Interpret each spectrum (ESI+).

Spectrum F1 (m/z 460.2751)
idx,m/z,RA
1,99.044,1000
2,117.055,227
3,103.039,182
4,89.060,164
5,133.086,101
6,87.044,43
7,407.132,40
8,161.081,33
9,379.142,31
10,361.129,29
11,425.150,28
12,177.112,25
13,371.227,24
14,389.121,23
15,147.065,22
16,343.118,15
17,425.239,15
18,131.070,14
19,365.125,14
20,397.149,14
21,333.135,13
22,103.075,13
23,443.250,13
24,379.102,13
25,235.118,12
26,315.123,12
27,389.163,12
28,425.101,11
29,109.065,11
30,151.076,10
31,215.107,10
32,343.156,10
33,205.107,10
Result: Ion C19H42NO11+, likely [M+NH4]+ of C19H38O11; structure open. Confidence 0.87. Eluted at 248 s.
Structure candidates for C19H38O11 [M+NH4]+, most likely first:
  0.30 O=C(O)CCOCCOCCOCCOCCOCCOCCOCCOCCO
  0.08 O=C(CCOCCOCCOCCOCCOCCOCCOCCO)OCCO (in silico)
  0.62 none of these

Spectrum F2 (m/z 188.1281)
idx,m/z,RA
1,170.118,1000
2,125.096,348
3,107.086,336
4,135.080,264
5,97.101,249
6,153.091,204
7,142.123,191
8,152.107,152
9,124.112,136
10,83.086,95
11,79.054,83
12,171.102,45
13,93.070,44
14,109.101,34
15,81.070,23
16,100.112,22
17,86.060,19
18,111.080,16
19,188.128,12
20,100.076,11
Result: Fragment formulas: 170.118 C9H16NO2+, 125.096 C8H13O+, 107.086 C8H11+. [M+H]+ of C9H17NO3; best candidate, uncertain: 9-amino-9-oxononanoic acid, NC(=O)CCCCCCCC(=O)O. Class: Fatty Acyls. Confidence 0.53. Eluted at 249 s.
Structure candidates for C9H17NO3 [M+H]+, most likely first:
  0.53 9-amino-9-oxononanoic acid, NC(=O)CCCCCCCC(=O)O
  0.07 8-amino-7-oxononanoic acid, CC(N)C(=O)CCCCCC(=O)O
  0.05 8-amino-2-methyl-8-oxooctanoic acid, CC(CCCCCC(N)=O)C(=O)O
  0.35 none of these

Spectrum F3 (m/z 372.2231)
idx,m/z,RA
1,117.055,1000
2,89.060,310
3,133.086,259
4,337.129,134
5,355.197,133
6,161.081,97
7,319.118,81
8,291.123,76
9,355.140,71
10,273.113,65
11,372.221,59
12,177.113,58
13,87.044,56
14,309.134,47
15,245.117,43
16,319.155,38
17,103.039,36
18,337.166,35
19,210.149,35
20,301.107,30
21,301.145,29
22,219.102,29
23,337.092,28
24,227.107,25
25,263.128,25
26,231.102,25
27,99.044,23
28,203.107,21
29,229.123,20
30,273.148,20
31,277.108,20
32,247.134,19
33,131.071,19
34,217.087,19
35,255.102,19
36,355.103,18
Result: [M+NH4]+ of C15H30O9; a weak lead is COC(=O)COCCOCCOCCOCCOCCOCCO or something close to it. Class: Carboxylic acids and derivatives. Confidence 0.52. Eluted at 249 s.
Structure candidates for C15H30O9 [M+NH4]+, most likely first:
  0.17 COC(=O)COCCOCCOCCOCCOCCOCCO
  0.04 O=C(O)CCOCCOCCOCCOCCOCCOCCO
  0.79 none of these

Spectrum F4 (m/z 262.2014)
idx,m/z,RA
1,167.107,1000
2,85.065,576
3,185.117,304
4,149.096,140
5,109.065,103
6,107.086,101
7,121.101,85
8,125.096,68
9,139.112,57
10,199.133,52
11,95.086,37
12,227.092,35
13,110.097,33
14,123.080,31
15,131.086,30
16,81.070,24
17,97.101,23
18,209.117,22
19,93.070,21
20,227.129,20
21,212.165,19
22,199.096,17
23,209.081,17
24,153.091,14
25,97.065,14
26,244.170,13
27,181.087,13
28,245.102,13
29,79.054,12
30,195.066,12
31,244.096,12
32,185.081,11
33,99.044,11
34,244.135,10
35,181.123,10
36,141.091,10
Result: Ion C13H28NO4+, likely [M+NH4]+ of C13H24O4; structure open. Confidence 0.80. Eluted at 250 s.

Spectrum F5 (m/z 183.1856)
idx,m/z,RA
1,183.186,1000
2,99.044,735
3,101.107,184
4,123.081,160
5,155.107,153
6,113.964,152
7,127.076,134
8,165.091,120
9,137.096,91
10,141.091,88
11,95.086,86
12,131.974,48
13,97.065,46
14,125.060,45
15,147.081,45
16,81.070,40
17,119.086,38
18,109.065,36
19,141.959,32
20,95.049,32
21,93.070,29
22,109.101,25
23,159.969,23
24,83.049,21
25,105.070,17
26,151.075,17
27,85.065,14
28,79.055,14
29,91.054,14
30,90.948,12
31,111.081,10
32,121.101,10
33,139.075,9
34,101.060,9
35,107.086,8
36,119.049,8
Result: Ion C11H23N2+, likely [M+H]+ of C11H22N2; structure open. Eluted at 251 s.

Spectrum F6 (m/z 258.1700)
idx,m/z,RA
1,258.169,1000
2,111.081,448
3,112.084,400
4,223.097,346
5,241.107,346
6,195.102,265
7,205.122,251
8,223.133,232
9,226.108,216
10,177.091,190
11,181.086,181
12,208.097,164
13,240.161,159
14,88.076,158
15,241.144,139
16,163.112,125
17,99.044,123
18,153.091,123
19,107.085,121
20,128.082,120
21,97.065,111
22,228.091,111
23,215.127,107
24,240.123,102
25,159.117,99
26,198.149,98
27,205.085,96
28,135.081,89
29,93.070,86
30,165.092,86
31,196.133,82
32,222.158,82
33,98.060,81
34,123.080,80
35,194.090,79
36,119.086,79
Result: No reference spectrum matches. No confident formula. Mass differences fit NH3 to 241.144, H2O to 240.161, H2O + NH3 to 223.133, C2H4O2 to 198.149. Small ions: 111.081 C7H11O+, 107.085 C8H11+, 99.044 C5H7O2+, 97.065 C6H9O+, 88.076 C4H10NO+. Eluted at 254 s.

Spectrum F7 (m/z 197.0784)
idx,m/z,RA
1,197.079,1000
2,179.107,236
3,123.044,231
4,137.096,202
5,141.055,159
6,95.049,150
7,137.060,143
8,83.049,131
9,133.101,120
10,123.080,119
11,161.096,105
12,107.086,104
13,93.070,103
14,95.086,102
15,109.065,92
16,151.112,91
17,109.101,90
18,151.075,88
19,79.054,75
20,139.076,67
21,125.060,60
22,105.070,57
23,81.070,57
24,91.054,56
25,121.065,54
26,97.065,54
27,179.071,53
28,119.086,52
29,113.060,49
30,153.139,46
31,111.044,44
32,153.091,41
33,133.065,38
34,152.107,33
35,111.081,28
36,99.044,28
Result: Best ion formula, uncertain: C8H14NaO4+. A better scan would help confirm this. Confidence 0.86. Eluted at 254 s.

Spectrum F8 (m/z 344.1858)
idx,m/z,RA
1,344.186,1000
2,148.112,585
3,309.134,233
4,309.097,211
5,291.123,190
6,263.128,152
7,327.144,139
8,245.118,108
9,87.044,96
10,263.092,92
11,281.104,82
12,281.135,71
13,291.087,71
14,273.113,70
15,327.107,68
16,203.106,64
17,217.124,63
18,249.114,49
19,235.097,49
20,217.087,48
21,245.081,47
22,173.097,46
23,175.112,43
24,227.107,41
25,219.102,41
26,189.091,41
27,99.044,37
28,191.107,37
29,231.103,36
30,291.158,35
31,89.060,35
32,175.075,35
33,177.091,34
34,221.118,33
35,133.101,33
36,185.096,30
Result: Best ion formula, uncertain: C20H26NO4+. Eluted at 254 s.

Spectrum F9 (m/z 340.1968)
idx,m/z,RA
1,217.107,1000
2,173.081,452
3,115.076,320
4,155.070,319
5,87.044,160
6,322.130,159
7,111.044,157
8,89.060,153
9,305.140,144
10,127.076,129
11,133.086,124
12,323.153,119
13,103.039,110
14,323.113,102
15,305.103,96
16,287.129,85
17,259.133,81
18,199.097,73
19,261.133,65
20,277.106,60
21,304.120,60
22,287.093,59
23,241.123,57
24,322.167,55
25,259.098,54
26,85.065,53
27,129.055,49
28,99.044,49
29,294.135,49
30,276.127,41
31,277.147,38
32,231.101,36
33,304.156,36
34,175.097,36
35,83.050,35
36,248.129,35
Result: Main product ions: 173.081 C8H13O4+, 155.070 C8H11O3+, 115.076 C6H11O2+, 111.044 C6H7O2+, 89.060 C4H9O2+, 87.044 C4H7O2+. The ion is C14H30NO8+. Class: Fatty Acyls. Confidence 1.00. Eluted at 257 s.

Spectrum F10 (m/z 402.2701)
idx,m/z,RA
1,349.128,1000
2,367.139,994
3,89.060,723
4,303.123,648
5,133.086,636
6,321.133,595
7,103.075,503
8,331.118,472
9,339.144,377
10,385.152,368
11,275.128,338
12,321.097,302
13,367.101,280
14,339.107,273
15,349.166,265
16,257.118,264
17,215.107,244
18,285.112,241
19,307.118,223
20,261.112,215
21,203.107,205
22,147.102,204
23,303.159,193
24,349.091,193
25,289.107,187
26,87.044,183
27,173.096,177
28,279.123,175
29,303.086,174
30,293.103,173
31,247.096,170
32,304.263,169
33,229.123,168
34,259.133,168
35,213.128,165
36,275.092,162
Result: Ion C17H40NO9+, likely [M+NH4]+ of C17H36O9; structure open. Some main peaks are unassigned, so the spectrum may be mixed. Eluted at 257 s.

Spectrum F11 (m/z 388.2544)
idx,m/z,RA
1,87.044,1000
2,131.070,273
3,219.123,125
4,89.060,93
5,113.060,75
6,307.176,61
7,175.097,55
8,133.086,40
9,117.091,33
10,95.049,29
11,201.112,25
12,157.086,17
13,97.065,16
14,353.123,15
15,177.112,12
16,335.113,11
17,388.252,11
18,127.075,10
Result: [M+NH4]+ of C16H34O9; best candidate, uncertain: Octaethylene glycol, OCCOCCOCCOCCOCCOCCOCCOCCO. Class: Organooxygen compounds. Confidence 0.66. Eluted at 261 s.
Structure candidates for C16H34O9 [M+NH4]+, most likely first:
  0.66 Octaethylene glycol, OCCOCCOCCOCCOCCOCCOCCOCCO
  0.34 none of these

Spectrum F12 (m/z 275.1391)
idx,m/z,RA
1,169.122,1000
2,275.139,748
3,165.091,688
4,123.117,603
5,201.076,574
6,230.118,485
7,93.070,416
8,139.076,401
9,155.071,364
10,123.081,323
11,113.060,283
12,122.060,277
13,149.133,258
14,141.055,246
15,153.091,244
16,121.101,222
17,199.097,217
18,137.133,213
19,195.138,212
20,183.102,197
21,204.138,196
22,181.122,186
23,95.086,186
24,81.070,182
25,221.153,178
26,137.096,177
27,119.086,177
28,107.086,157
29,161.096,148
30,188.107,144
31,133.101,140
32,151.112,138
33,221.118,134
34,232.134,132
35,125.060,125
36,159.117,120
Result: Peaks explained: 165.091 C10H13O2+, 123.117 C9H15+. Best ion formula, uncertain: C15H19N2O3+. Confidence 0.67. Eluted at 262 s.

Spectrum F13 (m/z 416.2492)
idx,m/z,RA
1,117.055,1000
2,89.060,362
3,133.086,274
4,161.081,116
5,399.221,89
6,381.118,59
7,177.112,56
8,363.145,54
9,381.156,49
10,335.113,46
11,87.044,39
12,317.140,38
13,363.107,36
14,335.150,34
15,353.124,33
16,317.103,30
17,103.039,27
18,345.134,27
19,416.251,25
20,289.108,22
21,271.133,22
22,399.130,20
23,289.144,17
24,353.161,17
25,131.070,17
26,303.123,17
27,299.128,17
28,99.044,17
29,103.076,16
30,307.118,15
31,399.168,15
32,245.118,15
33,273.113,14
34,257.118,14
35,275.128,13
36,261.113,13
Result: [M+NH4]+ of C17H34O10; a weak lead is COC(=O)COCCOCCOCCOCCOCCOCCOCCO or something close to it. Class: Carboxylic acids and derivatives. Confidence 0.52. Eluted at 264 s.
Structure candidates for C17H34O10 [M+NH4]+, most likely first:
  0.38 COC(=O)COCCOCCOCCOCCOCCOCCOCCO
  0.62 none of these

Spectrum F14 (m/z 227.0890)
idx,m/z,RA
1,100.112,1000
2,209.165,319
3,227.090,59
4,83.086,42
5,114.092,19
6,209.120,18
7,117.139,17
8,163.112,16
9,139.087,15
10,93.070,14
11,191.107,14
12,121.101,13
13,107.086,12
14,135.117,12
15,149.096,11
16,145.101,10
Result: The ion is C9H16NaO5+. This ion alone may not settle the call. Some main peaks are unassigned, so the spectrum may be mixed. Eluted at 265 s.

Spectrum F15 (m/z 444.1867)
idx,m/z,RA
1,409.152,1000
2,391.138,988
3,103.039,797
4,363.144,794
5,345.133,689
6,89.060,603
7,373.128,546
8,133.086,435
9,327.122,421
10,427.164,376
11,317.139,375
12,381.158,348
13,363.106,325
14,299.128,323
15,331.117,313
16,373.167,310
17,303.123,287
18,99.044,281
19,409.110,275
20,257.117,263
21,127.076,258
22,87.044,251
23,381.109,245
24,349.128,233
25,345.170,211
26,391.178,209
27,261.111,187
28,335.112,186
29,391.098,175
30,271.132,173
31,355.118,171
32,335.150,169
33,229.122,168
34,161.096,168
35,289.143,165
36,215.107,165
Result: Main product ions: 391.138 C20H23O8+, 363.144 C19H23O7+, 345.133 C19H21O6+, 103.039 C4H7O3+. Ion C20H30NO10+, likely [M+NH4]+ of C20H26O10; structure open. Confidence 0.98. Eluted at 267 s.

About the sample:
Source given for the study: environmental samples
Mass spectrometer: Q Exactive
Material: reef water dissolved organic matter
Setting: coral reef
Study: Moorea2021 Diel PearlJam Recharge
